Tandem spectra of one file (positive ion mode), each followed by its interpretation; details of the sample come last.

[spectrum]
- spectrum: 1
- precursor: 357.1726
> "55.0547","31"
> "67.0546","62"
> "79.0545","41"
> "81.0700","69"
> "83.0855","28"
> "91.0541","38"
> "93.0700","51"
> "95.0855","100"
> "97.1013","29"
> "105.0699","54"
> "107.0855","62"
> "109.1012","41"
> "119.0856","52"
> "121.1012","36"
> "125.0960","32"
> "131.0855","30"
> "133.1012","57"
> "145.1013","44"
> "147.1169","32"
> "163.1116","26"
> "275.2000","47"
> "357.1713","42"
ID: Formula candidates: C18H29O5S+ (100% of fragment height); C21H26ClN2O+ (95% of fragment height). Under C18H29O5S+: fragment formulas: 275.2000 C18H27O2+, 163.1116 C11H15O+, 147.1169 C11H15+, 145.1013 C11H13+, 133.1012 C10H13+, 131.0855 C10H11+, 125.0960 C8H13O+, 121.1012 C9H13+, 119.0856 C9H11+, 109.1012 C8H13+, 107.0855 C8H11+, 105.0699 C8H9+, 97.1013 C7H13+, 95.0855 C7H11+, 93.0700 C7H9+, 91.0541 C7H7+, 83.0855 C6H11+, 81.0700 C6H9+, 79.0545 C6H7+, 67.0546 C5H7+, 55.0547 C4H7+. Retention time: 258 s.

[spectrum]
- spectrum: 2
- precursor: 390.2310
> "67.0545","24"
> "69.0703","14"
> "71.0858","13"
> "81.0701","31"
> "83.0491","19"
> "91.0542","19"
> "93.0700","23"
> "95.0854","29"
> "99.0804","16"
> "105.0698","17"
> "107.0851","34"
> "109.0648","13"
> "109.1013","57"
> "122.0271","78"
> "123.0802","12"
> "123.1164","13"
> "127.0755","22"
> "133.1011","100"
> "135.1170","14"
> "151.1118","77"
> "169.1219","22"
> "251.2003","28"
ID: Likely formula C19H35NO5S ([M+H]+, ion C19H36NO5S+). This scan alone may not settle the call. Retention time: 254 s.
Annotated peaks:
- m/z 67.0545 C5H7+
- m/z 69.0703 C5H9+
- m/z 71.0858 C5H11+
- m/z 81.0701 C6H9+
- m/z 83.0491 C5H7O+
- m/z 91.0542 C7H7+
- m/z 93.0700 C7H9+
- m/z 95.0854 C7H11+
- m/z 99.0804 C6H11O+
- m/z 105.0698 C8H9+
- m/z 107.0851 C8H11+
- m/z 109.0648 C7H9O+
- m/z 109.1013 C8H13+
- m/z 122.0271 C3H8NO2S+
- m/z 123.0802 C8H11O+
- m/z 123.1164 C9H15+
- m/z 127.0755 C7H11O2+
- m/z 133.1011 C10H13+
- m/z 135.1170 C10H15+
- m/z 151.1118 C10H15O+
- m/z 169.1219 C10H17O2+
- m/z 251.2003 C16H27O2+

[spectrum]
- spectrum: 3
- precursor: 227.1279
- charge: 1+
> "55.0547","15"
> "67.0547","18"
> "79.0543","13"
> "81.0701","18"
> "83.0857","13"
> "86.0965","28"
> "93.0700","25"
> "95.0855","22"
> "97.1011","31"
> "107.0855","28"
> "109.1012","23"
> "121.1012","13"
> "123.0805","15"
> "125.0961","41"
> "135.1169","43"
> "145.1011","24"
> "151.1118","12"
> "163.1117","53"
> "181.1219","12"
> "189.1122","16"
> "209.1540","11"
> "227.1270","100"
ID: Mass differences fit CH2O2 to 181.1219, CH2O2 + H2O to 163.1117, C5H8O4 to 95.0855, C6H10O4 to 81.0701. Low-mass fragments fit 163.1117 C11H15O+, 151.1118 C10H15O+, 135.1169 C10H15+, 125.0961 C8H13O+, 123.0805 C8H11O+, 121.1012 C9H13+, 109.1012 C8H13+, 107.0855 C8H11+, 97.1011 C7H13+, 95.0855 C7H11+, 93.0700 C7H9+, 86.0965 C5H12N+, 83.0857 C6H11+, 81.0701 C6H9+, 79.0543 C6H7+, 67.0547 C5H7+, 55.0547 C4H7+. Retention time: 235 s.

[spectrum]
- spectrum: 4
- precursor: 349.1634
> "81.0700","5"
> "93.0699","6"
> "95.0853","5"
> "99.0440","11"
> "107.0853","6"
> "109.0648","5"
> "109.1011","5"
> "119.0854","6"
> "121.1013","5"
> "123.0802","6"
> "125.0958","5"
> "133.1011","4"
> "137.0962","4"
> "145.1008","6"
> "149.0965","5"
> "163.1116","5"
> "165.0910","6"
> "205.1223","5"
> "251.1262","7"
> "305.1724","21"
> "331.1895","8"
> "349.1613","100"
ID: Mass differences fit CO2 to 305.1724. Low-mass fragments fit 163.1116 C11H15O+, 149.0965 C10H13O+, 145.1008 C11H13+, 137.0962 C9H13O+, 133.1011 C10H13+, 125.0958 C8H13O+, 123.0802 C8H11O+, 121.1013 C9H13+, 119.0854 C9H11+, 109.1011 C8H13+, 109.0648 C7H9O+, 107.0853 C8H11+, 99.0440 C5H7O2+, 95.0853 C7H11+, 93.0699 C7H9+, 81.0700 C6H9+. Retention time: 240 s.

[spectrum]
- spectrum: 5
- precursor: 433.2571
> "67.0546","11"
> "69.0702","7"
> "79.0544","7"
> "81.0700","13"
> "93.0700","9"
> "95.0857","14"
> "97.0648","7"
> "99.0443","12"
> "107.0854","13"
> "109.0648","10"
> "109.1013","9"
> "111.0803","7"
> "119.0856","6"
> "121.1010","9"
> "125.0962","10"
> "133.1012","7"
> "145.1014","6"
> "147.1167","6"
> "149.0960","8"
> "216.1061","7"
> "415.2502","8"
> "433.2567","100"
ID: Tentative composition C23H38NaO6+. This scan alone may not settle the call. Retention time: 259 s.
Annotated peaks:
- m/z 67.0546 C5H7+
- m/z 69.0702 C5H9+
- m/z 79.0544 C6H7+
- m/z 81.0700 C6H9+
- m/z 93.0700 C7H9+
- m/z 95.0857 C7H11+
- m/z 97.0648 C6H9O+
- m/z 99.0443 C5H7O2+
- m/z 107.0854 C8H11+
- m/z 109.0648 C7H9O+
- m/z 109.1013 C8H13+
- m/z 111.0803 C7H11O+
- m/z 119.0856 C9H11+
- m/z 121.1010 C9H13+
- m/z 125.0962 C8H13O+
- m/z 133.1012 C10H13+
- m/z 145.1014 C11H13+
- m/z 147.1167 C11H15+
- m/z 149.0960 C10H13O+
- m/z 433.2567 C23H38NaO6+ (precursor)

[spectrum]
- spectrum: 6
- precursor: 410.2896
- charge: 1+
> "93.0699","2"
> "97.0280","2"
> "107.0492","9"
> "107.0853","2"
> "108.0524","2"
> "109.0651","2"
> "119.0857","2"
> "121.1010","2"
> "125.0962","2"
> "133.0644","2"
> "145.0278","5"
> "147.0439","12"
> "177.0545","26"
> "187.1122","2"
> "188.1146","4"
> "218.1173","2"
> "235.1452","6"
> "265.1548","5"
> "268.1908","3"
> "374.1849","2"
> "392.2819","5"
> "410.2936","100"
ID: Low-mass fragments fit 125.0962 C8H13O+, 121.1010 C9H13+, 119.0857 C9H11+, 109.0651 C7H9O+, 107.0853 C8H11+, 107.0492 C7H7O+, 97.0280 C5H5O2+, 93.0699 C7H9+. Retention time: 229 s.

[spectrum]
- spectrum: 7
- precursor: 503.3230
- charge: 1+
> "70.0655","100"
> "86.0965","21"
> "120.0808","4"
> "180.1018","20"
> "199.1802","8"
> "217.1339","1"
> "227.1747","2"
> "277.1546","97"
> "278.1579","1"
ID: Formula candidates: C27H43N4O5+ (100% of fragment height). Low-mass fragments fit 86.0965 C5H12N+, 70.0655 C4H8N+. Retention time: 247 s.

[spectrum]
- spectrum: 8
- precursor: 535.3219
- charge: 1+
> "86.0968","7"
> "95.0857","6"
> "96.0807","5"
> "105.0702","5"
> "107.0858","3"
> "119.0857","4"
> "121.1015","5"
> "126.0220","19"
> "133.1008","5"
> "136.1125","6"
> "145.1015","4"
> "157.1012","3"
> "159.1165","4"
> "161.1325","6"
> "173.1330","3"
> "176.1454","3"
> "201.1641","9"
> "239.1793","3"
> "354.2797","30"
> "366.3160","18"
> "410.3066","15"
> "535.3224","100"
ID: Tentative composition C29H47N2O5S+. Another ion of the same compound would help confirm this. Retention time: 237 s.
Annotated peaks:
- m/z 86.0968 C5H12N+
- m/z 95.0857 C7H11+
- m/z 96.0807 C6H10N+
- m/z 105.0702 C8H9+
- m/z 107.0858 C8H11+
- m/z 119.0857 C9H11+
- m/z 121.1015 C9H13+
- m/z 126.0220 C2H8NO3S+
- m/z 133.1008 C10H13+
- m/z 136.1125 C9H14N+
- m/z 145.1015 C11H13+
- m/z 157.1012 C12H13+
- m/z 159.1165 C12H15+
- m/z 161.1325 C12H17+
- m/z 173.1330 C13H17+
- m/z 201.1641 C15H21+
- m/z 239.1793 C18H23+
- m/z 354.2797 C24H36NO+
- m/z 366.3160 C26H40N+
- m/z 410.3066 C27H40NO2+
- m/z 535.3224 C29H47N2O5S+ (precursor)

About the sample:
Source given for the study: environmental samples
MS platform: Q Exactive
Sample: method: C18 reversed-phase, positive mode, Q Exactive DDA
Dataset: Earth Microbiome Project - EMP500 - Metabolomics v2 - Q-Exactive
Tags: Earth Microbiome Project, Sequencing, Soil, Sediment, Animal, Water
